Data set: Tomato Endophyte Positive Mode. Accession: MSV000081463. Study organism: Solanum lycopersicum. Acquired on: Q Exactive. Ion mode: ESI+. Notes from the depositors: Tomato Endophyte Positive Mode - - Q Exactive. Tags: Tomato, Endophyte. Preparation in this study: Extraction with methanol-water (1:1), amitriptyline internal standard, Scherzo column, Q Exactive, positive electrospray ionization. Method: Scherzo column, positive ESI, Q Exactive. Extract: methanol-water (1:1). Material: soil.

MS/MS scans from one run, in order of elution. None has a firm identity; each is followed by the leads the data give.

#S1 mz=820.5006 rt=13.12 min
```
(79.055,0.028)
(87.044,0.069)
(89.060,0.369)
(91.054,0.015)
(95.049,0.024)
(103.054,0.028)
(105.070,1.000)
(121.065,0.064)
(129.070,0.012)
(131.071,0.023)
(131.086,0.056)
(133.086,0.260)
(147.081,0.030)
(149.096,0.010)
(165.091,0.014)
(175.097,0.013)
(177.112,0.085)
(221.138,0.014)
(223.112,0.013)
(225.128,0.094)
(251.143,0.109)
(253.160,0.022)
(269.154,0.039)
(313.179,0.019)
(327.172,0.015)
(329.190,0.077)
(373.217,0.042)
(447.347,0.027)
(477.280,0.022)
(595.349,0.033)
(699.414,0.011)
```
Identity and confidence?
Small ions: 133.086 C6H13O3+, 131.086 C10H11+, 121.065 C8H9O+, 105.070 C8H9+, 89.060 C4H9O2+, 87.044 C4H7O2+. Commonly read as 133.086 (polyethylene glycol unit), 89.060 (polyethylene glycol unit), though other structures fit.

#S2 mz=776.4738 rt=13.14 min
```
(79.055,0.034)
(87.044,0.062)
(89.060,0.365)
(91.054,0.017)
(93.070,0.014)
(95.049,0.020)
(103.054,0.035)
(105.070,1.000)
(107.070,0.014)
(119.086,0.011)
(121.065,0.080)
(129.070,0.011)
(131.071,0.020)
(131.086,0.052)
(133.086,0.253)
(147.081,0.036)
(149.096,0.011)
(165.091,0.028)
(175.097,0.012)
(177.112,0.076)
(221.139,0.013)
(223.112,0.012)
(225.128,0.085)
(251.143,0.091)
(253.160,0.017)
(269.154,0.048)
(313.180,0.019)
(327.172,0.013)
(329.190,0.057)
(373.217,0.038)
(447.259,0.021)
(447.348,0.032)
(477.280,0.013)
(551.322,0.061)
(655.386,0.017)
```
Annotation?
Small ions: 133.086 C6H13O3+, 131.086 C10H11+, 121.065 C8H9O+, 105.070 C8H9+, 89.060 C4H9O2+, 87.044 C4H7O2+. Commonly read as 133.086 (polyethylene glycol unit), 89.060 (polyethylene glycol unit), though other structures fit.

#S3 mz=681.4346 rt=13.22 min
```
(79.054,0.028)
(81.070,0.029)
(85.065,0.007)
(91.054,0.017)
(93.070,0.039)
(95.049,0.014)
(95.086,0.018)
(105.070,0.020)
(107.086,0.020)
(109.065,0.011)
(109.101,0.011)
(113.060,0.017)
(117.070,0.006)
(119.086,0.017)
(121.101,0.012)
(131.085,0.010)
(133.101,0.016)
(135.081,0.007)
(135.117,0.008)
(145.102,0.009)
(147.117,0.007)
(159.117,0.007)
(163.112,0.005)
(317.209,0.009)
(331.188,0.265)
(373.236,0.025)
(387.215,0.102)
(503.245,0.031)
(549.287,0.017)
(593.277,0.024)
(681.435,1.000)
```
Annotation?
Likely formula C39H62O8 ([M+Na]+, ion C39H62NaO8+). Confidence 0.83.
Peaks: 79.054: C6H7+; 81.070: C6H9+; 91.054: C7H7+; 93.070: C7H9+; 95.049: C6H7O+; 95.086: C7H11+; 105.070: C8H9+; 107.086: C8H11+; 109.065: C7H9O+; 109.101: C8H13+; 113.060: C6H9O2+; 119.086: C9H11+; 121.101: C9H13+; 133.101: C10H13+; 331.188: C18H28NaO4+; 373.236: C21H34NaO4+; 387.215: C21H32NaO5+; 681.435: C39H62NaO8+ (precursor)

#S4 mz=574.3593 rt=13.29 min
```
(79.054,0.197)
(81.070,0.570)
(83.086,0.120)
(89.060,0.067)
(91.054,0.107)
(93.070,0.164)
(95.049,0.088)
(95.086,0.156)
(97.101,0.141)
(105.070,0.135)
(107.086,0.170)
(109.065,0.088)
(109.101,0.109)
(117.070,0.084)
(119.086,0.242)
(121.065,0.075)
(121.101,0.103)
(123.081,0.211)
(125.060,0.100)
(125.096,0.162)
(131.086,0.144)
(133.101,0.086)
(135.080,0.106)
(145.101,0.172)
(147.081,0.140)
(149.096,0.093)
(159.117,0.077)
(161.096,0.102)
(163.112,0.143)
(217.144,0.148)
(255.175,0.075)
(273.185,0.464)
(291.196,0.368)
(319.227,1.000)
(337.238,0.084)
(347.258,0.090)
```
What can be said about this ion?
Best ion formula, uncertain: C29H52NO10+. Confidence 0.76.
Peaks: 79.054: C6H7+; 81.070: C6H9+; 83.086: C6H11+; 89.060: C4H9O2+; 91.054: C7H7+; 93.070: C7H9+; 95.049: C6H7O+; 95.086: C7H11+; 97.101: C7H13+; 105.070: C8H9+; 107.086: C8H11+; 109.065: C7H9O+; 109.101: C8H13+; 117.070: C9H9+; 119.086: C9H11+; 121.065: C8H9O+; 121.101: C9H13+; 123.081: C8H11O+; 125.060: C7H9O2+; 125.096: C8H13O+; 131.086: C10H11+; 133.101: C10H13+; 135.080: C9H11O+; 145.101: C11H13+; 147.081: C10H11O+; 149.096: C10H13O+; 159.117: C12H15+; 161.096: C11H13O+; 163.112: C11H15O+; 217.144: C11H21O4+; 255.175: C18H23O+; 273.185: C18H25O2+; 291.196: C18H27O3+; 319.227: C20H31O3+; 337.238: C20H33O4+; 347.258: C22H35O3+

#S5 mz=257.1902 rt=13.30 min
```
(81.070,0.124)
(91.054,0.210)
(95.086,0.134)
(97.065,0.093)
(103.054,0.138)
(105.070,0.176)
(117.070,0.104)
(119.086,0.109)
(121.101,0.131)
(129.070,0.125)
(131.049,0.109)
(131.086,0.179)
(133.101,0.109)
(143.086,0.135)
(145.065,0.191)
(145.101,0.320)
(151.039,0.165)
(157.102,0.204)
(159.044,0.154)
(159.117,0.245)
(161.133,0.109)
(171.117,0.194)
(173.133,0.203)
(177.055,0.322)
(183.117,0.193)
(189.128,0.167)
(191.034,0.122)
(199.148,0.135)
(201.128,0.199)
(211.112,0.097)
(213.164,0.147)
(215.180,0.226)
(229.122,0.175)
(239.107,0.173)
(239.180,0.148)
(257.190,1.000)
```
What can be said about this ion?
Likely formula C18H26O2 ([M+H-H2O]+, ion C18H25O+). Likely class: Prenol lipids. A better scan would help confirm this. Confidence 0.75.
Structure candidates for C18H26O2 [M+H-H2O]+, most likely first: CC(=O)C=CC=C(C)C=CC1=C(C)C(O)CCC1(C)C (0.30); CC(=O)C=CC=C(C)C=CC1C(C)=CC(O)CC1(C)C (0.04); none of these (0.66)
Peaks: 81.070: C6H9+; 91.054: C7H7+; 95.086: C7H11+; 97.065: C6H9O+; 103.054: C8H7+; 105.070: C8H9+; 117.070: C9H9+; 119.086: C9H11+; 121.101: C9H13+; 129.070: C10H9+; 131.049: C9H7O+; 131.086: C10H11+; 133.101: C10H13+; 143.086: C11H11+; 145.065: C10H9O+; 145.101: C11H13+; 157.102: C12H13+; 159.117: C12H15+ loss of C6H10O; 161.133: C12H17+ loss of C6H8O; 171.117: C13H15+ loss of C5H10O; 173.133: C13H17+ loss of C5H8O; 183.117: C14H15+ loss of C4H10O; 189.128: C13H17O+ loss of C5H8; 199.148: C15H19+ loss of C3H6O; 201.128: C14H17O+ loss of C4H8; 213.164: C16H21+ loss of C2H4O; 215.180: C16H23+ loss of C2H2O; 239.180: C18H23+ loss of H2O; 257.190: C18H25O+ (precursor)

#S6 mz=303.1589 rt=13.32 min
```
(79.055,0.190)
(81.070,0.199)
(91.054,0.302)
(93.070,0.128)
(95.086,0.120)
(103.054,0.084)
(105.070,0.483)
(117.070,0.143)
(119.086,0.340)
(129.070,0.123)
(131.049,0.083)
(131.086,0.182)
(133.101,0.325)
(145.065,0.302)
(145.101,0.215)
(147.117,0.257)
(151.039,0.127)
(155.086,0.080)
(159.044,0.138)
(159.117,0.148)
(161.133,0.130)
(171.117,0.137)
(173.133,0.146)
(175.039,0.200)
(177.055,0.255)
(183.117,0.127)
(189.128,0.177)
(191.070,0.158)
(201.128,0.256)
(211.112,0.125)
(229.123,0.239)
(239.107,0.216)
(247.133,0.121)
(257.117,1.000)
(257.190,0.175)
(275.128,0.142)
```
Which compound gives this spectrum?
Best ion formula, uncertain: C18H23O4+. Confidence 0.76.
Peaks: 79.055: C6H7+; 81.070: C6H9+; 91.054: C7H7+; 93.070: C7H9+; 95.086: C7H11+; 103.054: C8H7+; 105.070: C8H9+; 117.070: C9H9+; 119.086: C9H11+; 129.070: C10H9+; 131.049: C9H7O+; 131.086: C10H11+; 133.101: C10H13+; 145.065: C10H9O+; 145.101: C11H13+; 147.117: C11H15+; 151.039: C8H7O3+; 155.086: C12H11+; 159.044: C10H7O2+; 159.117: C12H15+; 161.133: C12H17+; 171.117: C13H15+; 173.133: C13H17+; 175.039: C10H7O3+; 177.055: C10H9O3+; 183.117: C14H15+; 189.128: C13H17O+; 191.070: C11H11O3+; 201.128: C14H17O+; 211.112: C15H15O+ loss of C3H8O3; 229.123: C15H17O2+ loss of C3H6O2; 239.107: C16H15O2+ loss of C2H8O2; 247.133: C15H19O3+ loss of C3H4O; 257.117: C16H17O3+ loss of C2H6O; 275.128: C16H19O4+ loss of C2H4

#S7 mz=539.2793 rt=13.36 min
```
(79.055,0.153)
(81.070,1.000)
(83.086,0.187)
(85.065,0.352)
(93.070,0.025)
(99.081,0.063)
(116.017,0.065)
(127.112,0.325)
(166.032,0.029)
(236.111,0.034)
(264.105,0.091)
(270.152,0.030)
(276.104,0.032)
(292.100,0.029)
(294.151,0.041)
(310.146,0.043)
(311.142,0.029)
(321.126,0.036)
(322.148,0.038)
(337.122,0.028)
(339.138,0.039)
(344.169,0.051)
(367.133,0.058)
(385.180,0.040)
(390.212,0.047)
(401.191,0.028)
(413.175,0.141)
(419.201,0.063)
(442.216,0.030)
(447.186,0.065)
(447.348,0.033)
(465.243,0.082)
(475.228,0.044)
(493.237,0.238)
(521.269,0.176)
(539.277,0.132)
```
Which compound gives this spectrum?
Best ion formula, uncertain: C27H43N2O7S+. Confidence 0.56.
Peaks: 79.055: C6H7+; 81.070: C6H9+; 83.086: C6H11+; 85.065: C5H9O+; 99.081: C6H11O+; 116.017: C4H6NOS+; 127.112: C8H15O+; 264.105: C14H18NO2S+; 294.151: C16H24NO2S+; 310.146: C16H24NO3S+; 344.169: C20H26NO2S+; 367.133: C17H23N2O5S+; 413.175: C19H29N2O6S+; 419.201: C22H31N2O4S+; 465.243: C24H37N2O5S+ loss of C3H6O2; 475.228: C25H35N2O5S+ loss of C2H8O2; 493.237: C25H37N2O6S+ loss of C2H6O; 521.269: C27H41N2O6S+ loss of H2O; 539.277: C27H43N2O7S+ (precursor)

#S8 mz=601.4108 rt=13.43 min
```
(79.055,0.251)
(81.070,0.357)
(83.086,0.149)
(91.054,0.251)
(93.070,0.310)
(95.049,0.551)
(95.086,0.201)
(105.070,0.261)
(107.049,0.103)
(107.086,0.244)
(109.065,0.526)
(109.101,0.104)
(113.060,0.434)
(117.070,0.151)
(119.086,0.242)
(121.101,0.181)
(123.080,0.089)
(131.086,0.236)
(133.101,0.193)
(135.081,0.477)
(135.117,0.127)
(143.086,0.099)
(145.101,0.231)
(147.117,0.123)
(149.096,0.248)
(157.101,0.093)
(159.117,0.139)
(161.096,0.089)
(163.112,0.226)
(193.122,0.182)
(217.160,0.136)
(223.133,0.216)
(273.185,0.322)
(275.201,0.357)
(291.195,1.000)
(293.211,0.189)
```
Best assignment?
Best ion formula, uncertain: C36H57O7+. Another ion of the same compound would help confirm this. Confidence 0.63.
Peaks: 79.055: C6H7+; 81.070: C6H9+; 83.086: C6H11+; 91.054: C7H7+; 93.070: C7H9+; 95.049: C6H7O+; 95.086: C7H11+; 105.070: C8H9+; 107.049: C7H7O+; 107.086: C8H11+; 109.065: C7H9O+; 109.101: C8H13+; 113.060: C6H9O2+; 117.070: C9H9+; 119.086: C9H11+; 121.101: C9H13+; 123.080: C8H11O+; 131.086: C10H11+; 133.101: C10H13+; 135.081: C9H11O+; 135.117: C10H15+; 143.086: C11H11+; 145.101: C11H13+; 147.117: C11H15+; 149.096: C10H13O+; 157.101: C12H13+; 159.117: C12H15+; 161.096: C11H13O+; 163.112: C11H15O+; 193.122: C12H17O2+; 217.160: C15H21O+; 223.133: C13H19O3+; 273.185: C18H25O2+; 275.201: C18H27O2+; 291.195: C18H27O3+; 293.211: C18H29O3+

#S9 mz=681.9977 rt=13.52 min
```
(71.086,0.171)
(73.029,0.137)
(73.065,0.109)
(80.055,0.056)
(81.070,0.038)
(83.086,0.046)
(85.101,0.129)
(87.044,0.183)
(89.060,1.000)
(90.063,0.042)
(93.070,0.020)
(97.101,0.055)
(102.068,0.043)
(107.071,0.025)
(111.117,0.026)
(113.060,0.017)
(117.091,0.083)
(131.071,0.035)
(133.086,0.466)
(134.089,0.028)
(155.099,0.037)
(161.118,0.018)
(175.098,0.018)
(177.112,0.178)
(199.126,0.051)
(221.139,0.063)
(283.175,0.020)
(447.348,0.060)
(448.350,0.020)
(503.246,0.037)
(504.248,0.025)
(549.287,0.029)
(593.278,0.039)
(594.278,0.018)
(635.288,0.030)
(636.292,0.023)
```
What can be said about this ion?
Small ions: 133.086 C6H13O3+, 117.091 C6H13O2+, 97.101 C7H13+, 89.060 C4H9O2+, 87.044 C4H7O2+, 85.101 C6H13+, 73.065 C4H9O+, 73.029 C3H5O2+, 71.086 C5H11+. Commonly read as 133.086 (polyethylene glycol unit), 89.060 (polyethylene glycol unit), though other structures fit.

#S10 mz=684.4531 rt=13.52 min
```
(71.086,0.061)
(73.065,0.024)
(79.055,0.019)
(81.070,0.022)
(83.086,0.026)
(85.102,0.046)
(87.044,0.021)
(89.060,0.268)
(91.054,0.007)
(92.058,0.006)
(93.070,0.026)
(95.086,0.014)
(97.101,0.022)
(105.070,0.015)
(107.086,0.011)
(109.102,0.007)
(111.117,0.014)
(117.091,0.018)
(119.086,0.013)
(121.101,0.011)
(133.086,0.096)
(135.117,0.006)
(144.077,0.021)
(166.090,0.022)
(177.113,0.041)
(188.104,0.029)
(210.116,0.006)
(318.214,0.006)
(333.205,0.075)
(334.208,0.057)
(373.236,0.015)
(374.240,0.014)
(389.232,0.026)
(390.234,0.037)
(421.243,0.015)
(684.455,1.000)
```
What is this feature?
Small ions: 144.077 C5H10N3O2+, 133.086 C6H13O3+, 117.091 C6H13O2+, 111.117 C8H15+, 105.070 C8H9+, 97.101 C7H13+, 95.086 C7H11+, 93.070 C7H9+, 89.060 C4H9O2+, 87.044 C4H7O2+, 85.102 C6H13+, 83.086 C6H11+, 81.070 C6H9+, 79.055 C6H7+, 73.065 C4H9O+, 71.086 C5H11+. Commonly read as 133.086 (polyethylene glycol unit), 89.060 (polyethylene glycol unit), though other structures fit.

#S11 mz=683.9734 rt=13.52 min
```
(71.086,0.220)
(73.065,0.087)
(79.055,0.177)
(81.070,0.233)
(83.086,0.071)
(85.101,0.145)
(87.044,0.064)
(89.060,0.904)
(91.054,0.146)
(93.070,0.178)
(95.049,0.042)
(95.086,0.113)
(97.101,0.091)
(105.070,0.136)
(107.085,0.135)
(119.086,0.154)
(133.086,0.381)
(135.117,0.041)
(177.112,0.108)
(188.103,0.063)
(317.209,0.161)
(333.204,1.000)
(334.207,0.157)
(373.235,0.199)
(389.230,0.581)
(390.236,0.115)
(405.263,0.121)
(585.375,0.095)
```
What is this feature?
Small ions: 133.086 C6H13O3+, 119.086 C9H11+, 107.085 C8H11+, 105.070 C8H9+, 97.101 C7H13+, 95.086 C7H11+, 93.070 C7H9+, 91.054 C7H7+, 89.060 C4H9O2+, 87.044 C4H7O2+, 85.101 C6H13+, 83.086 C6H11+, 81.070 C6H9+, 79.055 C6H7+, 73.065 C4H9O+, 71.086 C5H11+. Commonly read as 133.086 (polyethylene glycol unit), 89.060 (polyethylene glycol unit), though other structures fit.

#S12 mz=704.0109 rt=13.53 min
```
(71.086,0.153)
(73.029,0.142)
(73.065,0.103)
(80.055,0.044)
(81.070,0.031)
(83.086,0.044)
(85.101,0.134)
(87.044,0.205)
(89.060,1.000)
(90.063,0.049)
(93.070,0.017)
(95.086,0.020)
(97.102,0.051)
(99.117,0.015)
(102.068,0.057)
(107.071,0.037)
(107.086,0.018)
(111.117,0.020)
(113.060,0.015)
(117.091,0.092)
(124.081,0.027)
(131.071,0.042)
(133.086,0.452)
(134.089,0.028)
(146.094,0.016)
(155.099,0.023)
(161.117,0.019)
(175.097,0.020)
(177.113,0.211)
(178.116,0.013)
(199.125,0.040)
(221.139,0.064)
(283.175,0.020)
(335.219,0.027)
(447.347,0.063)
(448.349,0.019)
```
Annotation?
Small ions: 133.086 C6H13O3+, 117.091 C6H13O2+, 97.102 C7H13+, 89.060 C4H9O2+, 87.044 C4H7O2+, 85.101 C6H13+, 73.065 C4H9O+, 73.029 C3H5O2+, 71.086 C5H11+. Commonly read as 133.086 (polyethylene glycol unit), 89.060 (polyethylene glycol unit), though other structures fit. Tentative formulas, best first: C17H24NO25P2+ (90% of fragment height).

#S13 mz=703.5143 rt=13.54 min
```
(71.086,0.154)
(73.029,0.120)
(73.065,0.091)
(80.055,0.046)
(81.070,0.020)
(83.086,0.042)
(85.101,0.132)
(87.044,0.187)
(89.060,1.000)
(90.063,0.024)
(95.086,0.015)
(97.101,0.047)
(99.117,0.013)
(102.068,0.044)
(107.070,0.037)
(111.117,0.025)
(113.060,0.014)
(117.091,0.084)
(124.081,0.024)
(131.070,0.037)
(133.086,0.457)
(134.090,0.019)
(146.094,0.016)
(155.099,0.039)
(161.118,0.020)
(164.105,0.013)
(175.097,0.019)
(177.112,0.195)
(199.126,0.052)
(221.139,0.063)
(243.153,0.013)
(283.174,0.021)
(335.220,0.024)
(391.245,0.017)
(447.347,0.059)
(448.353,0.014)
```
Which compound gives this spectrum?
Small ions: 133.086 C6H13O3+, 117.091 C6H13O2+, 89.060 C4H9O2+, 87.044 C4H7O2+, 85.101 C6H13+, 73.065 C4H9O+, 73.029 C3H5O2+, 71.086 C5H11+. Commonly read as 133.086 (polyethylene glycol unit), 89.060 (polyethylene glycol unit), though other structures fit.

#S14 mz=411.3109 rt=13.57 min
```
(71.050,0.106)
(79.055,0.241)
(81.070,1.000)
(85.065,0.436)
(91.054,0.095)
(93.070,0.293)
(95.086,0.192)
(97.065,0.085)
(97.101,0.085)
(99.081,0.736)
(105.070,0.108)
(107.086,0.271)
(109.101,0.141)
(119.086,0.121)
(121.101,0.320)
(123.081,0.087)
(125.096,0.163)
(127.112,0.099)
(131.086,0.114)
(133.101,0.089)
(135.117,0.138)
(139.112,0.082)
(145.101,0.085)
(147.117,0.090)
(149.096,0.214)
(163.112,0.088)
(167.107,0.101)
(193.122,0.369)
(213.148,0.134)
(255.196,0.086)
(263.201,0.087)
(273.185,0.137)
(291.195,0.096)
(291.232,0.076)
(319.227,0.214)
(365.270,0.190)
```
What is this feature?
Best ion formula, uncertain: C24H43O5+. Another ion of the same compound would help confirm this. Confidence 0.72.
Peaks: 71.050: C4H7O+; 79.055: C6H7+; 81.070: C6H9+; 85.065: C5H9O+; 91.054: C7H7+; 93.070: C7H9+; 95.086: C7H11+; 97.065: C6H9O+; 97.101: C7H13+; 99.081: C6H11O+; 105.070: C8H9+; 107.086: C8H11+; 109.101: C8H13+; 119.086: C9H11+; 121.101: C9H13+; 123.081: C8H11O+; 125.096: C8H13O+; 127.112: C8H15O+; 131.086: C10H11+; 133.101: C10H13+; 135.117: C10H15+; 139.112: C9H15O+; 145.101: C11H13+; 147.117: C11H15+; 149.096: C10H13O+; 163.112: C11H15O+; 167.107: C10H15O2+; 193.122: C12H17O2+; 213.148: C12H21O3+; 255.196: C15H27O3+; 263.201: C17H27O2+; 291.232: C19H31O2+; 365.270: C22H37O4+ loss of C2H6O

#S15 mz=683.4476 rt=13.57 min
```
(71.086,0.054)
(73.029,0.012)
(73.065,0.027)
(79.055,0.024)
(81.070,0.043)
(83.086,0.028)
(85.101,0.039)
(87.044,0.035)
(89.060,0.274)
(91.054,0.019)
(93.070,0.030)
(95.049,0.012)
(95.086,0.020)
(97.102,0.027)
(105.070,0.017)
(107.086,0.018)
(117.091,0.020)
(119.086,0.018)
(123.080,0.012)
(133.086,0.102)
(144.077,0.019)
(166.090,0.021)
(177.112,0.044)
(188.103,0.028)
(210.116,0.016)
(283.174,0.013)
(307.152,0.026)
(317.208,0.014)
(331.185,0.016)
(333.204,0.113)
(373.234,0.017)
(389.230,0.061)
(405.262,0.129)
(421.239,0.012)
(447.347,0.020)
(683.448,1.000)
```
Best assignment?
Small ions: 144.077 C5H10N3O2+, 133.086 C6H13O3+, 119.086 C9H11+, 107.086 C8H11+, 105.070 C8H9+, 97.102 C7H13+, 95.086 C7H11+, 93.070 C7H9+, 91.054 C7H7+, 89.060 C4H9O2+, 87.044 C4H7O2+, 85.101 C6H13+, 83.086 C6H11+, 81.070 C6H9+, 79.055 C6H7+, 73.065 C4H9O+, 71.086 C5H11+. Commonly read as 133.086 (polyethylene glycol unit), 89.060 (polyethylene glycol unit), though other structures fit.

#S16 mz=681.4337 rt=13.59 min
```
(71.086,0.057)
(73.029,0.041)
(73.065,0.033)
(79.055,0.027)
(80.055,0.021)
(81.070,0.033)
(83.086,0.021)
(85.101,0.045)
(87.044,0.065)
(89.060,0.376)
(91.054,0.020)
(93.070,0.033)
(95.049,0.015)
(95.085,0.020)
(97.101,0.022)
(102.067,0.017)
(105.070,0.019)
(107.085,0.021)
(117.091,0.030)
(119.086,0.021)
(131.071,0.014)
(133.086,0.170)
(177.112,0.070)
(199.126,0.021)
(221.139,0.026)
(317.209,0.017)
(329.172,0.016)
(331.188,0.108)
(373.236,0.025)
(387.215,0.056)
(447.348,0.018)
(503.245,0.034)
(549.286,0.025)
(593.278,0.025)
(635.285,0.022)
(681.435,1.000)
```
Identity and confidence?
Small ions: 133.086 C6H13O3+, 119.086 C9H11+, 117.091 C6H13O2+, 107.085 C8H11+, 97.101 C7H13+, 95.085 C7H11+, 93.070 C7H9+, 91.054 C7H7+, 89.060 C4H9O2+, 87.044 C4H7O2+, 85.101 C6H13+, 83.086 C6H11+, 81.070 C6H9+, 79.055 C6H7+, 73.065 C4H9O+, 73.029 C3H5O2+, 71.086 C5H11+. Commonly read as 133.086 (polyethylene glycol unit), 89.060 (polyethylene glycol unit), though other structures fit. Tentative formulas, best first: C34H66O11P+ (86% of fragment height); C39H62NaO8+ (86% of fragment height).
